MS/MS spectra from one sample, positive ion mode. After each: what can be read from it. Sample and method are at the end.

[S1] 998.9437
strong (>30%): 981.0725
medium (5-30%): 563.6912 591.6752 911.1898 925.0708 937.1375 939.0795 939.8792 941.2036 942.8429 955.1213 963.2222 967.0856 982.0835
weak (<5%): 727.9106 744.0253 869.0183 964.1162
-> Tentative composition C65H124NO5+. A better scan would help confirm this. Retention time: 68.0 min.

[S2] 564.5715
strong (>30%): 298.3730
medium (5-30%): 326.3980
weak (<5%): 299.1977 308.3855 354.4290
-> Ion formula C37H74NO2+; adduct and structure open. A better scan would help confirm this. Some main peaks are unassigned, so the spectrum may be mixed. Retention time: 68.1 min.

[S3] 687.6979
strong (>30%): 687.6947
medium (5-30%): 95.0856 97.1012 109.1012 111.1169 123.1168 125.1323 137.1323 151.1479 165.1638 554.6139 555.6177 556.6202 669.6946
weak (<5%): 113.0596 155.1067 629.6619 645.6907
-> Mass differences fit C2H2O to 645.6907. Low-mass fragments fit 165.1638 C12H21+, 151.1479 C11H19+, 137.1323 C10H17+, 125.1323 C9H17+, 123.1168 C9H15+, 111.1169 C8H15+, 109.1012 C8H13+, 97.1012 C7H13+, 95.0856 C7H11+. Formula: undetermined. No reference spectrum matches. Retention time: 68.1 min.

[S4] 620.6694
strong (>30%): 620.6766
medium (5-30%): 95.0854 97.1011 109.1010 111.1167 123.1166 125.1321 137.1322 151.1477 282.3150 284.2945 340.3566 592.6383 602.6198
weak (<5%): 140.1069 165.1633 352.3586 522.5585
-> Mass differences fit C2H4 to 592.6383. Low-mass fragments fit 165.1633 C12H21+, 151.1477 C11H19+, 137.1322 C10H17+, 125.1321 C9H17+, 123.1166 C9H15+, 111.1167 C8H15+, 109.1010 C8H13+, 97.1011 C7H13+, 95.0854 C7H11+. Formula: undetermined. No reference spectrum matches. Retention time: 68.1 min.

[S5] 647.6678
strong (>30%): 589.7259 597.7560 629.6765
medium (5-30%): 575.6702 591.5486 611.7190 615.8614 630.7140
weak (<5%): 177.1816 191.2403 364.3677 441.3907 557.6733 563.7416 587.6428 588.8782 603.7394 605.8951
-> Tentative composition C44H87O2+. A better scan would help confirm this. Retention time: 68.2 min.

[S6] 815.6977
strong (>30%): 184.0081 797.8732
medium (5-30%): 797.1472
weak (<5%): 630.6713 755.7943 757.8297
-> Ion formula C47H96N2O6P+; adduct and structure open. A better scan would help confirm this. Retention time: 68.3 min.

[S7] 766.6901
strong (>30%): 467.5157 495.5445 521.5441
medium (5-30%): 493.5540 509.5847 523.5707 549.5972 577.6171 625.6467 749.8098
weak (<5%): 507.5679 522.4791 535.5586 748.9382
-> Ion formula C47H92NO6+; adduct and structure open. A better scan would help confirm this. Retention time: 68.3 min.

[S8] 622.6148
strong (>30%): 282.3156 [C19H40N+] 622.6094 [C40H80NO3+ precursor]
medium (5-30%): 103.0391 [C4H7O3+] 267.2683 [C18H35O+] 323.3309 [C22H43O+] 370.3318 [C22H44NO3+]
weak (<5%): 118.0500 [C4H8NO3+] 146.0812 283.3188 296.3311 [C20H42N+] 298.3106 [C19H40NO+] 300.3258 [C19H42NO+] 324.3264 [C21H42NO+] 352.3211 [C22H42NO2+] 371.3351 398.3630 [C24H48NO3+] 604.5857 604.6606
-> Tentative composition C40H80NO3+. A better scan would help confirm this. Confidence 0.65. Retention time: 68.5 min.

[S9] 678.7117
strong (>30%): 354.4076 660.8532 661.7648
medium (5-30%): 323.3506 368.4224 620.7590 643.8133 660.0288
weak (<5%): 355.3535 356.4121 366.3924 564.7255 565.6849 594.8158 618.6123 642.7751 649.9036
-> Tentative composition C45H92NO2+. Retention time: 68.7 min.

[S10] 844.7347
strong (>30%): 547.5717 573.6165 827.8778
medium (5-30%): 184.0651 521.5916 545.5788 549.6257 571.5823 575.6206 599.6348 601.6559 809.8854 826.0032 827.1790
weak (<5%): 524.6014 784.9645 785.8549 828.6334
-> Tentative composition C53H98NO6+. A better scan would help confirm this. Retention time: 68.7 min.

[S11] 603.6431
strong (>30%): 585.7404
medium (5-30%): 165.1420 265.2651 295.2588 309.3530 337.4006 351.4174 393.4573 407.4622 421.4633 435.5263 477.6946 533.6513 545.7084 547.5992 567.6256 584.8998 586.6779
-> Tentative composition C42H83O+. A better scan would help confirm this. Retention time: 68.8 min.

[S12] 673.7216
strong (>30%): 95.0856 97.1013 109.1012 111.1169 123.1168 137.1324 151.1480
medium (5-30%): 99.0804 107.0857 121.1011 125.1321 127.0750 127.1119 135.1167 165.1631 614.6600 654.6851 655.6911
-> Low-mass fragments fit 165.1631 C12H21+, 151.1480 C11H19+, 137.1324 C10H17+, 135.1167 C10H15+, 125.1321 C9H17+, 123.1168 C9H15+, 121.1011 C9H13+, 111.1169 C8H15+, 109.1012 C8H13+, 107.0857 C8H11+, 97.1013 C7H13+, 95.0856 C7H11+. Tentative formulas, best first: C47H93O+ (84% of fragment height). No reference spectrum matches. Retention time: 68.8 min.

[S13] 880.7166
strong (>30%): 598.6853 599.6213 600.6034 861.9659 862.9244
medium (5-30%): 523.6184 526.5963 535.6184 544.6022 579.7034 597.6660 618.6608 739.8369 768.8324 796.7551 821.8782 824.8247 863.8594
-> Ion formula C52H99NO7P+; adduct and structure open. A better scan would help confirm this. Retention time: 68.9 min.

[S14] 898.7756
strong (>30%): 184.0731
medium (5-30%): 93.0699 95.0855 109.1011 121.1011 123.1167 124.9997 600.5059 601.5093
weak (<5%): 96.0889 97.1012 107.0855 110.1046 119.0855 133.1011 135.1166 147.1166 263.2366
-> Low-mass fragments fit 123.1167 C9H15+, 121.1011 C9H13+, 109.1011 C8H13+, 95.0855 C7H11+, 93.0699 C7H9+. Formula: undetermined. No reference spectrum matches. Retention time: 68.9 min.

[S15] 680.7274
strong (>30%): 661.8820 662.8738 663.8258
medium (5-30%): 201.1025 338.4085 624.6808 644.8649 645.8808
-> Reads as inorganic or metal-containing ion. A better scan would help confirm this. Confidence 0.57. Retention time: 69.0 min.

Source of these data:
Species: Homo sapiens
Mass spectrometer: LTQ Orbitrap Velos
Study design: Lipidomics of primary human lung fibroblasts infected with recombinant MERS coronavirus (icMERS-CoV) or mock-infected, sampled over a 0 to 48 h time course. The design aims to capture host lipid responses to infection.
Treatment: icMERS-CoV infection
Time: 36 h
Method: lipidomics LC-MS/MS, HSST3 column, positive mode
Material: primary lung fibroblasts
Project: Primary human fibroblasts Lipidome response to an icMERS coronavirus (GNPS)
